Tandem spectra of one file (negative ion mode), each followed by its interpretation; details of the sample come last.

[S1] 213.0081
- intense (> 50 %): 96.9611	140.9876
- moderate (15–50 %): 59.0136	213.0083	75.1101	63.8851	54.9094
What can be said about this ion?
Likely inorganic or metal-containing ion. Retention time: 6.3 min. Energy setting: 53.

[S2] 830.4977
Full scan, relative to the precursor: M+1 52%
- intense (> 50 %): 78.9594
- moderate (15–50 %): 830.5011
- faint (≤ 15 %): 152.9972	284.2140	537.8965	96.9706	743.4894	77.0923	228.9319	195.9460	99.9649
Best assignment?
Tentative composition C46H73NO10P-. Retention time: 7.5 min. Energy setting: 53.
Peak formulas, by exact mass: 830.5011: C46H73NO10P- precursor; 152.9972: C3H6O5P-; 96.9706: H2O4P-; 78.9594: O3P-

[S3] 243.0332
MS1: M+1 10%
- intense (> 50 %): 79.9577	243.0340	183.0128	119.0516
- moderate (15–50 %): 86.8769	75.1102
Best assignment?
Tentative composition C10H11O5S-. Retention time: 6.3 min. Energy setting: 53.
Peak formulas, by exact mass: 243.0340: C10H11O5S- precursor; 183.0128: C8H7O3S- (loss of C2H4O2); 119.0516: C8H7O- (loss of C2H4O4S)

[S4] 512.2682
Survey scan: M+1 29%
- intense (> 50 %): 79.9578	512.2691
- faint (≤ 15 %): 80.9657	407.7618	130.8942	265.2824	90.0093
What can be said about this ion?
Tentative composition C26H42NO7S-. Retention time: 6.6 min. Energy setting: 53.
Peak formulas, by exact mass: 512.2691: C26H42NO7S- precursor; 80.9657: HO3S-
Candidates for C26H43NO7S [M-H]-, with the chance of each: CC(CCC(=O)C(CN)S(=O)(=O)O)C1CCC2C3C(O)CC4CC(O)C=CC4(C)C3CC(O)C12C, p=22%; CC(C=CC(=O)NCCS(=O)(=O)O)C1CCC2C3C(O)C(O)C4CC(O)CCC4(C)C3CCC12C, p=5%; something else, p=73%

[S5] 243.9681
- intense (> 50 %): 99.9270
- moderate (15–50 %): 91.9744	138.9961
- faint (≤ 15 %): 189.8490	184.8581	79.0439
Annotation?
Likely inorganic or metal-containing ion. Retention time: 6.2 min. Energy setting: 53.

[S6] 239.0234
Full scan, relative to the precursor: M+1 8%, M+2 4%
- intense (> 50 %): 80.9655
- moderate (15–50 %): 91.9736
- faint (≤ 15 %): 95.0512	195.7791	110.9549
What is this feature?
Likely inorganic or metal-containing ion. Retention time: 7.4 min. Energy setting: 53.

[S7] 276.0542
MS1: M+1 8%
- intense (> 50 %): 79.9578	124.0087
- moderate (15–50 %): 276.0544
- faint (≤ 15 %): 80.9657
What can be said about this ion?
Tentative composition C10H14NO6S-. Retention time: 7.2 min. Energy setting: 53.
Peak formulas, by exact mass: 276.0544: C10H14NO6S- precursor; 124.0087: C2H6NO3S- (loss of C8H8O3); 80.9657: HO3S- (loss of C10H13NO3)
Candidates for C10H15NO6S [M-H]-, with the chance of each: CCC(On1cc2c(c1)OOC(C)C2)S(=O)(=O)O, p=5%; O=C(Cc1ccc(CCO)o1)NCCS(=O)(=O)O (in silico), p=3%; C=CCC(CC=C)(C(=O)O)C(C(N)=O)S(=O)(=O)O, p=3%; something else, p=89%

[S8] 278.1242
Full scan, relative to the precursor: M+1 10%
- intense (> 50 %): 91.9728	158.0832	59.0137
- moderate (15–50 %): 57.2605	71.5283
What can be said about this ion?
Tentative composition C11H20NO7-. This scan alone may not settle the call. Much of the strong signal is not assigned to this ion. Retention time: 6.9 min. Energy setting: 53.

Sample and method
Species: Rattus norvegicus
Mass spectrometer: Thermo Q Exactive Orbitrap
Study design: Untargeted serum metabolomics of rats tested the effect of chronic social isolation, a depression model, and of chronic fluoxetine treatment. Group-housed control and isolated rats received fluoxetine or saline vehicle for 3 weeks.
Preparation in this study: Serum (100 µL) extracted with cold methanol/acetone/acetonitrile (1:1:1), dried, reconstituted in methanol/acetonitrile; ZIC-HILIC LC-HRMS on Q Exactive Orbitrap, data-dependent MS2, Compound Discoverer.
Time: 3 weeks treatment
Treatment: fluoxetine
Dose: 15 mg/kg/day
Material: serum
Health: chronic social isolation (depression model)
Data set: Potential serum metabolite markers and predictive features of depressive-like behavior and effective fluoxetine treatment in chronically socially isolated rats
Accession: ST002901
